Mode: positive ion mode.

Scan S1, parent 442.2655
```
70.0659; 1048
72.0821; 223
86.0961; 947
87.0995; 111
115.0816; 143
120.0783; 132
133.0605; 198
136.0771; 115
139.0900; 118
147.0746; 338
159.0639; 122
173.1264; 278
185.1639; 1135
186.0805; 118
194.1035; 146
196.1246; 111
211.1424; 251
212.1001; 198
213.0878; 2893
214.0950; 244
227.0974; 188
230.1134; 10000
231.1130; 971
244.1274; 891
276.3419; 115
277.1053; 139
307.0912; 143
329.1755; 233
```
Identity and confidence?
Likely formula C20H35N5O6 ([M+H]+, ion C20H36N5O6+). RT = 1.7 min.
Chance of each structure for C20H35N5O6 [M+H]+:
- 10% CCC(C)C(N)C(=O)NC(C(=O)N1CCCC1C(=O)NC(CC(N)=O)C(=O)O)C(C)C (in silico)
- 5% CC(C)CC(N)C(=O)NC(C(=O)N1CCCC1C(=O)NC(CC(N)=O)C(=O)O)C(C)C (in silico)
- 85% none of these
Peaks:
- 70.0659 = C4H8N+
- 86.0961 = C5H12N+
- 185.1639 = C10H21N2O+
- 213.0878 = C9H13N2O4+
- 230.1134 = C9H16N3O4+
- 231.1130 = C13H15N2O2+

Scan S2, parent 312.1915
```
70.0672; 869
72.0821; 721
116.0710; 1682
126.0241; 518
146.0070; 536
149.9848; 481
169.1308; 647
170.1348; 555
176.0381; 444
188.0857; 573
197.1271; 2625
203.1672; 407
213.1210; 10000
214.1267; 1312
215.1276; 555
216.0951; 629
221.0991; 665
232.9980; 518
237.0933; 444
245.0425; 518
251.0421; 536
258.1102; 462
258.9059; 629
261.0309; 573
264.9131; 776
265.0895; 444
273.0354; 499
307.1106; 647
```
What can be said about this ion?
[M+H]+ of C15H25N3O4; a weak lead is Val-pro-pro, CC(C)C(N)C(=O)N1CCCC1C(=O)N1CCCC1C(=O)O or something close to it. RT = 1.8 min.
Chance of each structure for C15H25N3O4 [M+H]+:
- 52% Val-pro-pro, CC(C)C(N)C(=O)N1CCCC1C(=O)N1CCCC1C(=O)O
- 4% CCCC(N)C(=O)N1CCCC1C(=O)N1CCCC1C(=O)O (in silico)
- 44% none of these
Peaks:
- 72.0821 = C4H10N+
- 116.0710 = C5H10NO2+
- 197.1271 = C10H17N2O2+
- 213.1210 = C10H17N2O3+

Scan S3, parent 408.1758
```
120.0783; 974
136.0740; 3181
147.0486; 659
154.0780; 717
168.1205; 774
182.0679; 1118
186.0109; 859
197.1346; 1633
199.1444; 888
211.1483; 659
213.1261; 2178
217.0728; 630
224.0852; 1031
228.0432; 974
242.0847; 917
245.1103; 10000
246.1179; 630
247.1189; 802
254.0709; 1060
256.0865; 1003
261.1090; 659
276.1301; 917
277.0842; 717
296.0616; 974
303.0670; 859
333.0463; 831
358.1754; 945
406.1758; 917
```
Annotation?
Likely formula C19H25N3O7 ([M+H]+, ion C19H26N3O7+). This scan alone may not settle the call. RT = 1.8 min.
Chance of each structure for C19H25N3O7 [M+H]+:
- 15% Tyr-Pro-Glu, NC(Cc1ccc(O)cc1)C(=O)N1CCCC1C(=O)NC(CCC(=O)O)C(=O)O
- 3% Tyr-Glu-Pro, NC(Cc1ccc(O)cc1)C(=O)NC(CCC(=O)O)C(=O)N1CCCC1C(=O)O
- 82% none of these
Peaks:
- 136.0740 = C8H10NO+
- 197.1346 = C15H17+
- 199.1444 = C10H19N2O2+
- 211.1483 = C16H19+
- 213.1261 = C15H17O+
- 224.0852 = C6H14N3O6+
- 245.1103 = C10H17N2O5+
- 247.1189 = C11H19O6+

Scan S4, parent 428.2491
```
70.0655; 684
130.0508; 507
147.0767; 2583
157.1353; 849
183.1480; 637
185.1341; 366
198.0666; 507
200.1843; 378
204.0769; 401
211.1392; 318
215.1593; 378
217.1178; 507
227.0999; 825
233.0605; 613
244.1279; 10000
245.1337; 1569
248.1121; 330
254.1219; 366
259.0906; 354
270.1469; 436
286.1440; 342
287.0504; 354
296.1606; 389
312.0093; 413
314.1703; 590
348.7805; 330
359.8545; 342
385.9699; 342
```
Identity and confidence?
Likely formula C19H33N5O6 ([M+H]+, ion C19H34N5O6+). This scan alone may not settle the call. RT = 1.8 min.
Chance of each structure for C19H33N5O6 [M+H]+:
- 9% CCC(C)C(NC(=O)C(C)N)C(=O)N1CCCC1C(=O)NC(CCC(N)=O)C(=O)O (in silico)
- 6% CC(C)CC(NC(=O)C(C)N)C(=O)N1CCCC1C(=O)NC(CCC(N)=O)C(=O)O (in silico)
- 85% none of these
Peaks:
- 70.0655 = C4H8N+
- 130.0508 = C5H8NO3+
- 147.0767 = C5H11N2O3+
- 157.1353 = C8H17N2O+
- 183.1480 = C10H19N2O+
- 198.0666 = C11H8N3O+
- 204.0769 = C10H10N3O2+
- 217.1178 = C9H17N2O4+
- 233.0605 = C16H9O2+
- 314.1703 = C14H24N3O5+

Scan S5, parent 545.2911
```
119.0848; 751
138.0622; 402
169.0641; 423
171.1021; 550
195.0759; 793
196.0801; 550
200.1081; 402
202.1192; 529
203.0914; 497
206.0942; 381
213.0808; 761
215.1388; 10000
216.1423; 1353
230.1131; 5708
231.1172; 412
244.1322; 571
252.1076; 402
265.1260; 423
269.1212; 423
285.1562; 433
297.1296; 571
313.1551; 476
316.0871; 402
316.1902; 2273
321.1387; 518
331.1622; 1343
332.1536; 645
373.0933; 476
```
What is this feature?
Likely formula C23H40N6O9 ([M+H]+, ion C23H41N6O9+). Class: Carboxylic acids and derivatives. This scan alone may not settle the call. RT = 1.8 min.
Chance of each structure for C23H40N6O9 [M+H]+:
- 18% CC(C)C(NC(=O)C1CCCN1C(=O)C(NC(=O)C(CCC(N)=O)NC(=O)C(N)C(C)O)C(C)O)C(=O)O (in silico)
- 82% none of these
Peaks:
- 119.0848 = C9H11+
- 169.0641 = C12H9O+
- 171.1021 = C9H15O3+
- 195.0759 = C9H11N2O3+
- 200.1081 = C13H14NO+
- 202.1192 = C8H16N3O3+
- 213.0808 = C4H13N4O6+
- 215.1388 = C10H19N2O3+
- 230.1131 = C9H16N3O4+
- 244.1322 = C15H18NO2+
- 316.0871 = C10H14N5O7+
- 331.1622 = C13H23N4O6+

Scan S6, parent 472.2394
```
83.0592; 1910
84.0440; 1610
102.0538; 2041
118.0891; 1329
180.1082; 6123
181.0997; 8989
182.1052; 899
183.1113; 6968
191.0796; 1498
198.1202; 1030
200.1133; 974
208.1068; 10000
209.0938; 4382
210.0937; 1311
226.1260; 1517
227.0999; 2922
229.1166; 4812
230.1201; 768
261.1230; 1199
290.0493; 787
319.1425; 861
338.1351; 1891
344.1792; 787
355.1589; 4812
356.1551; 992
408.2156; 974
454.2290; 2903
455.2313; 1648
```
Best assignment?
Best ion formula, uncertain: C20H34N5O8+. This scan alone may not settle the call. RT = 1.8 min.
Peaks:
- 83.0592 = C4H7N2+
- 84.0440 = C4H6NO+
- 102.0538 = C4H8NO2+
- 181.0997 = C14H13+
- 200.1133 = C7H14N5O2+
- 208.1068 = C10H14N3O2+
- 210.0937 = C14H12NO+
- 226.1260 = C8H20NO6+
- 261.1230 = C14H17N2O3+
- 338.1351 = C15H20N3O6+
- 355.1589 = C15H23N4O6+
- 356.1551 = C14H22N5O6+
- 454.2290 = C20H32N5O7+

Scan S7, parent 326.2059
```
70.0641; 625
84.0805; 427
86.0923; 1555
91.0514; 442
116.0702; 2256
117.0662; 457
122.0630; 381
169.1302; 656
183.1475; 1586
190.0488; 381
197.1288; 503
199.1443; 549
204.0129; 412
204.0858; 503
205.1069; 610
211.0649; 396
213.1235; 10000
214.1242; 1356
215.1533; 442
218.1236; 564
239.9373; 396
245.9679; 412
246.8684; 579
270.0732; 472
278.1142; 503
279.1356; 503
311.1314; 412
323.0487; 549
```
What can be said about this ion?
Likely formula C16H27N3O4 ([M+H]+, ion C16H28N3O4+). RT = 1.9 min.
Chance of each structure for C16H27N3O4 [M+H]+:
- 32% Ile-Pro-Pro, CCC(C)C(N)C(=O)N1CCCC1C(=O)N1CCCC1C(=O)O
- 30% Leu-Pro-Pro, CC(C)CC(N)C(=O)N1CCCC1C(=O)N1CCCC1C(=O)O
- 38% none of these
Peaks:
- 70.0641 = C4H8N+
- 84.0805 = C5H10N+
- 91.0514 = C2H7N2O2+
- 116.0702 = C5H10NO2+
- 117.0662 = C4H9N2O2+
- 183.1475 = C10H19N2O+
- 197.1288 = C10H17N2O2+
- 199.1443 = C10H19N2O2+
- 213.1235 = C10H17N2O3+
- 215.1533 = C14H19N2+

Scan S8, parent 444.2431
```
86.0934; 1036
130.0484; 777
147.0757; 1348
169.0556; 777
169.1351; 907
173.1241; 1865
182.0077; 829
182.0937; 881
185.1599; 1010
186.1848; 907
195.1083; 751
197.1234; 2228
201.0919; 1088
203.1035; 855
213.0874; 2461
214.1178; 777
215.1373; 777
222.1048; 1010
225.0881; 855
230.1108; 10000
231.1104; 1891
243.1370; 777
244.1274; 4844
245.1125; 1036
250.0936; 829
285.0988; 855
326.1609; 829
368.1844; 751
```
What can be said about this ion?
Likely formula C19H33N5O7 ([M+H]+, ion C19H34N5O7+). This scan alone may not settle the call. RT = 1.9 min.
Chance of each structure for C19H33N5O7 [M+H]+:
- 6% CC(C)C(NC(=O)C(N)C(C)O)C(=O)N1CCCC1C(=O)NC(CCC(N)=O)C(=O)O (in silico)
- 4% CCC(C)C(NC(=O)C(N)CO)C(=O)N1CCCC1C(=O)NC(CCC(N)=O)C(=O)O (in silico)
- 90% none of these
Peaks:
- 147.0757 = C5H11N2O3+
- 169.1351 = C9H17N2O+
- 182.0077 = C7H4NO5+
- 186.1848 = C11H24NO+
- 195.1083 = C5H15N4O4+
- 197.1234 = C5H17N4O4+
- 201.0919 = C13H13O2+
- 203.1035 = C8H15N2O4+
- 213.0874 = C9H13N2O4+
- 214.1178 = C9H16N3O3+
- 225.0881 = C10H13N2O4+
- 243.1370 = C16H19O2+
- 245.1125 = C10H17N2O5+
- 250.0936 = C9H16NO7+
- 285.0988 = C13H17O7+
- 368.1844 = C17H26N3O6+

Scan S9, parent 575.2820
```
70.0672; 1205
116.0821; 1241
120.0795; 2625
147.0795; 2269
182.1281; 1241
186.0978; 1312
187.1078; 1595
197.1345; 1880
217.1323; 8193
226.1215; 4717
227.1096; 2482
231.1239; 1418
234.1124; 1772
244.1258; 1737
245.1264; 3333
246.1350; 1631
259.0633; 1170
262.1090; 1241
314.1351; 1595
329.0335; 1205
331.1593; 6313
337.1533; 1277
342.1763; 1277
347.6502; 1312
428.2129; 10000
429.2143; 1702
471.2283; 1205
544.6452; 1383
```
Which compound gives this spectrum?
[M+H]+ of C27H38N6O8; probably NC(=O)CCC(NC(=O)C1CCCN1C(=O)C1CCCN1C(=O)C(N)Cc1ccccc1)C(=O)NC(CO)C(=O)O or a near isomer. Class: Polypeptides. This scan alone may not settle the call. RT = 1.9 min.
Chance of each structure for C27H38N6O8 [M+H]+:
- 70% NC(=O)CCC(NC(=O)C1CCCN1C(=O)C1CCCN1C(=O)C(N)Cc1ccccc1)C(=O)NC(CO)C(=O)O
- 30% none of these
Peaks:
- 116.0821 = C4H10N3O+
- 120.0795 = C8H10N+
- 147.0795 = C10H11O+
- 182.1281 = C9H16N3O+
- 186.0978 = C6H12N5O2+
- 187.1078 = C8H15N2O3+
- 217.1323 = C13H17N2O+
- 226.1215 = C15H16NO+
- 234.1124 = C13H16NO3+
- 244.1258 = C5H18N5O6+
- 342.1763 = C14H24N5O5+
- 471.2283 = C24H31N4O6+

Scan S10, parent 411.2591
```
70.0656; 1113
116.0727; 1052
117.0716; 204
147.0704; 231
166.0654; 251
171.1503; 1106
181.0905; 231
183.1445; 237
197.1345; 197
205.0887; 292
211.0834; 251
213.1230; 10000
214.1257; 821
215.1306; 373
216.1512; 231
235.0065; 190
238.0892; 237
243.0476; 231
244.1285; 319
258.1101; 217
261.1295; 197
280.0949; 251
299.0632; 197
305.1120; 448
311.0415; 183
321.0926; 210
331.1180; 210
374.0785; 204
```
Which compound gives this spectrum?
Likely formula C20H34N4O5 ([M+H]+, ion C20H35N4O5+). This scan alone may not settle the call. RT = 1.9 min.
Chance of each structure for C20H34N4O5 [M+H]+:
- 43% CC(C)C(N)C(=O)NC(C(=O)N1CCCC1C(=O)N1CCCC1C(=O)O)C(C)C
- 57% none of these
Peaks:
- 70.0656 = C4H8N+
- 171.1503 = C9H19N2O+
- 213.1230 = C10H17N2O3+

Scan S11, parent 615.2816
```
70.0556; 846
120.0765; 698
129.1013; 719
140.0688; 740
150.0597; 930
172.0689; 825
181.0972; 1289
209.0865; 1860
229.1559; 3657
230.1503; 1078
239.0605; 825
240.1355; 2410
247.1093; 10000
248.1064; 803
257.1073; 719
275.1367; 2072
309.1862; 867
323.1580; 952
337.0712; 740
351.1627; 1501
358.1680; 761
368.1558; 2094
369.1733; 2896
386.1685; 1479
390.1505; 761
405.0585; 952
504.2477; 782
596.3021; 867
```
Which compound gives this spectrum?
Likely formula C26H42N6O9S ([M+H]+, ion C26H43N6O9S+). Class: Polypeptides. This scan alone may not settle the call. RT = 2.0 min.
Chance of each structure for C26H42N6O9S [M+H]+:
- 19% CSCCC(NC(=O)C1CCCN1C(=O)C(CCC(=O)O)NC(=O)C(CCCCN)NC(=O)C1CCC(=O)N1)C(=O)O (in silico)
- 81% none of these
Peaks:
- 120.0765 = C3H10N3O2+
- 129.1013 = C6H13N2O+
- 150.0597 = C5H12NO2S+
- 181.0972 = C9H13N2O2+
- 230.1503 = C10H20N3O3+

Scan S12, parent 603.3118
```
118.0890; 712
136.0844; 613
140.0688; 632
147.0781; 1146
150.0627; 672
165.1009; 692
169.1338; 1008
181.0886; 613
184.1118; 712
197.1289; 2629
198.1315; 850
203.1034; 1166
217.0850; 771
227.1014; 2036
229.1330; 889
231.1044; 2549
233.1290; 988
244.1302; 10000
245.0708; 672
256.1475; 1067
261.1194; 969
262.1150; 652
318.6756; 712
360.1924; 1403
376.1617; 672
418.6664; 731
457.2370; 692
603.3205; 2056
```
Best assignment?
Best ion formula, uncertain: C29H43N6O8+. RT = 2.0 min.
Chance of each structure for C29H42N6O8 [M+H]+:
- 38% CC(C)C(N)C(=O)N1CCCC1C(=O)NC(Cc1ccc(O)cc1)C(=O)N1CCCC1C(=O)NC(CCC(N)=O)C(=O)O
- 62% none of these
Peaks:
- 147.0781 = C5H11N2O3+
- 169.1338 = C9H17N2O+
- 184.1118 = C13H14N+
- 197.1289 = C10H17N2O2+
- 229.1330 = C14H17N2O+
- 233.1290 = C13H17N2O2+
- 256.1475 = C8H22N3O6+
- 261.1194 = C9H17N4O5+
- 262.1150 = C8H16N5O5+
- 376.1617 = C17H22N5O5+
- 603.3205 = C29H43N6O8+ (precursor)

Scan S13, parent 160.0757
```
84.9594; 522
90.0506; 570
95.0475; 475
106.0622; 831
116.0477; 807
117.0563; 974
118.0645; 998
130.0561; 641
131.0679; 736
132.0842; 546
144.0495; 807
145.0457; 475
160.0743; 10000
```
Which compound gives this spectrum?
Likely formula C10H9NO ([M+H]+, ion C10H10NO+). RT = 2.0 min

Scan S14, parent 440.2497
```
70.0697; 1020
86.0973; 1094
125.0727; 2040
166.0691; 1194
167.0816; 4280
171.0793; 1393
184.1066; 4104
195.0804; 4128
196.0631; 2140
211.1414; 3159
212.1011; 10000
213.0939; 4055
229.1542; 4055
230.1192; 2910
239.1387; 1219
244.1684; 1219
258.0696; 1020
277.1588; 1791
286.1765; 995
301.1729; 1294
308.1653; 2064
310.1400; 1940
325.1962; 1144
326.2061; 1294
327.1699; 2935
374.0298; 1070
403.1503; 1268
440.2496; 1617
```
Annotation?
Likely formula C20H33N5O6 ([M+H]+, ion C20H34N5O6+). This scan alone may not settle the call. RT = 2.0 min.
Chance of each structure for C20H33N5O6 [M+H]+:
- 5% CCC(C)C(N)C(=O)N1CCCC1C(=O)NC(CC(N)=O)C(=O)N1CCCC1C(=O)O (in silico)
- 5% CC(C)CC(N)C(=O)N1CCCC1C(=O)NC(CC(N)=O)C(=O)N1CCCC1C(=O)O (in silico)
- 90% none of these
Peaks:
- 86.0973 = C5H12N+
- 125.0727 = C6H9N2O+
- 167.0816 = C8H11N2O2+
- 171.0793 = C12H11O+
- 184.1066 = C8H14N3O2+
- 195.0804 = C14H11O+
- 211.1414 = C6H19N4O4+
- 229.1542 = C11H21N2O3+
- 230.1192 = C14H16NO2+
- 239.1387 = C12H19N2O3+
- 258.0696 = C9H12N3O6+
- 286.1765 = C13H24N3O4+
- 301.1729 = C14H25N2O5+
- 440.2496 = C20H34N5O6+ (precursor)

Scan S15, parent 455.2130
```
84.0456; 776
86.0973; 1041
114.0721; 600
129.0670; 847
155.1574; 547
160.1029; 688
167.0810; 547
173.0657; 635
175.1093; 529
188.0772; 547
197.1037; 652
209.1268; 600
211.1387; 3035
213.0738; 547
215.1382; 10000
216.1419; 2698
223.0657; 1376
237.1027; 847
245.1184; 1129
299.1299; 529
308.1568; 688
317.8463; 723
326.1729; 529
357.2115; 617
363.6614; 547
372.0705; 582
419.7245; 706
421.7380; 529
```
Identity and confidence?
Likely formula C20H30N4O8 ([M+H]+, ion C20H31N4O8+). This scan alone may not settle the call. RT = 2.0 min.
Chance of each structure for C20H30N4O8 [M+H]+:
- 13% CC(C)C(NC(=O)C1CCCN1C(=O)C(CCC(=O)O)NC(=O)C1CCC(=O)N1)C(=O)O (in silico)
- 87% none of these
Peaks:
- 84.0456 = C4H6NO+
- 86.0973 = C5H12N+
- 129.0670 = C5H9N2O2+
- 167.0810 = C8H11N2O2+
- 173.0657 = C5H9N4O3+
- 175.1093 = C7H15N2O3+
- 211.1387 = C6H19N4O4+
- 215.1382 = C10H19N2O3+
- 223.0657 = C5H11N4O6+
- 237.1027 = C15H13N2O+
- 245.1184 = C15H17O3+
- 299.1299 = C18H19O4+
- 326.1729 = C15H24N3O5+
- 357.2115 = C16H29N4O5+

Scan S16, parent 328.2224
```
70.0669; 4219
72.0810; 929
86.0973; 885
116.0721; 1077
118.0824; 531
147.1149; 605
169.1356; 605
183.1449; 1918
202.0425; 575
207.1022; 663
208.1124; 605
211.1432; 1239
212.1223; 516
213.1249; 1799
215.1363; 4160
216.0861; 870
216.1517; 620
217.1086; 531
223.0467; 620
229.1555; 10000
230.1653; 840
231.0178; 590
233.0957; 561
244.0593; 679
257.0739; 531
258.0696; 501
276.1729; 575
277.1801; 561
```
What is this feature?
Likely formula C16H29N3O4 ([M+H]+, ion C16H30N3O4+). RT = 2.2 min.
Chance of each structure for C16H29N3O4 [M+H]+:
- 15% CCC(C)C(NC(=O)C1CCCN1C(=O)C(N)C(C)C)C(=O)O
- 11% Ile-Pro-Val, CCC(C)C(N)C(=O)N1CCCC1C(=O)NC(C(=O)O)C(C)C
- 11% Diprotin B, CC(C)CC(NC(=O)C1CCCN1C(=O)C(N)C(C)C)C(=O)O
- 3% Leu-Pro-Val, CC(C)CC(N)C(=O)N1CCCC1C(=O)NC(C(=O)O)C(C)C
- 60% none of these
Peaks:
- 70.0669 = C4H8N+
- 72.0810 = C4H10N+
- 86.0973 = C5H12N+
- 116.0721 = C5H10NO2+
- 211.1432 = C11H19N2O2+
- 229.1555 = C11H21N2O3+
- 230.1653 = C14H20N3+
- 276.1729 = C15H22N3O2+

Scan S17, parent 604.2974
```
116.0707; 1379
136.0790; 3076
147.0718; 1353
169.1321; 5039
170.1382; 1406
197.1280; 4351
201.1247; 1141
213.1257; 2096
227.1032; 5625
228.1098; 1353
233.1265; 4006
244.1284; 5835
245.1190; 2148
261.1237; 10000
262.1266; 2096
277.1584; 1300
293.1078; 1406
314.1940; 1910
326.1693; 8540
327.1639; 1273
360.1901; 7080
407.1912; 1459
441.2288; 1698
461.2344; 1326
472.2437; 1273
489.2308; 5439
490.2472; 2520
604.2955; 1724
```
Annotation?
[M+H]+ of C29H41N5O9; probably beta-casochemotide-1, CC(C)C(NC(=O)C1CCCN1C(=O)C(N)Cc1ccc(O)cc1)C(=O)NC(CCC(=O)O)C(=O)N1CCCC1C(=O)O or a near isomer. Class: Polypeptides. RT = 2.2 min.
Chance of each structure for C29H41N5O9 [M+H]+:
- 71% beta-casochemotide-1, CC(C)C(NC(=O)C1CCCN1C(=O)C(N)Cc1ccc(O)cc1)C(=O)NC(CCC(=O)O)C(=O)N1CCCC1C(=O)O
- 29% none of these
Peaks:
- 116.0707 = C5H10NO2+
- 197.1280 = C10H17N2O2+
- 201.1247 = C9H17N2O3+
- 227.1032 = C10H15N2O4+
- 244.1284 = C10H18N3O4+
- 245.1190 = C15H17O3+
- 261.1237 = C14H17N2O3+
- 277.1584 = C20H21O+
- 407.1912 = C19H27N4O6+
- 461.2344 = C23H33N4O6+
- 489.2308 = C24H33N4O7+
- 604.2955 = C29H42N5O9+ (precursor)

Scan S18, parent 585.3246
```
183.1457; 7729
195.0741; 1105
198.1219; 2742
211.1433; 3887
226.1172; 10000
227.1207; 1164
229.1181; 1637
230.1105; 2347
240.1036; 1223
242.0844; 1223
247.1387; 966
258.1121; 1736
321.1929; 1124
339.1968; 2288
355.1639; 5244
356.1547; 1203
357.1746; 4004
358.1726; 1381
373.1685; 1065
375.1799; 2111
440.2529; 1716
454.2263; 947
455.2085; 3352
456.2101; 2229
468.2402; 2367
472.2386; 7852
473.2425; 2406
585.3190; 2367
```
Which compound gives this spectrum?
Likely formula C26H44N6O9 ([M+H]+, ion C26H45N6O9+). This scan alone may not settle the call. RT = 2.2 min.
Peaks:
- 211.1433 = C11H19N2O2+
- 240.1036 = C15H14NO2+
- 247.1387 = C9H19N4O4+
- 258.1121 = C15H16NO3+
- 339.1968 = C11H27N6O6+
- 355.1639 = C15H23N4O6+
- 356.1547 = C14H22N5O6+
- 358.1726 = C14H24N5O6+
- 454.2263 = C20H32N5O7+
- 455.2085 = C20H31N4O8+
- 468.2402 = C21H34N5O7+
- 585.3190 = C26H45N6O9+ (precursor)

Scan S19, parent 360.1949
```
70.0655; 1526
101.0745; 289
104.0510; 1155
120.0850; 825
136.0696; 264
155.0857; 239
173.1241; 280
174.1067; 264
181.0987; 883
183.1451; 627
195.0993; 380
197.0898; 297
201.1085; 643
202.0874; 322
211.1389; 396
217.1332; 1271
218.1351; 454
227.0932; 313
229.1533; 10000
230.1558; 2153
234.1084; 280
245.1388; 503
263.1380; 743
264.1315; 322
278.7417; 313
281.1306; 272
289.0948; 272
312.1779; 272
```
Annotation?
Best ion formula, uncertain: C16H30N3O4S+. RT = 2.3 min.
Chance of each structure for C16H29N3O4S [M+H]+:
- 38% Met-Pro-Ile, CCC(C)C(NC(=O)C1CCCN1C(=O)C(N)CCSC)C(=O)O
- 8% Met-Pro-Leu, CSCCC(N)C(=O)N1CCCC1C(=O)NC(CC(C)C)C(=O)O
- 4% CSCCC(N)C(=O)N1CCC(C(=O)NC(C(=O)O)C(C)C)CC1
- 50% none of these
Peaks:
- 70.0655 = C4H8N+
- 120.0850 = C5H14NS+
- 217.1332 = C13H17N2O+
- 229.1533 = C11H21N2O3+
- 263.1380 = C14H19N2O3+

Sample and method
Species: Pseudomonas aeruginosa
Mass spectrometer: microTOF LC
Extract: ethyl acetate/methanol
Strain: PA14
Genotype: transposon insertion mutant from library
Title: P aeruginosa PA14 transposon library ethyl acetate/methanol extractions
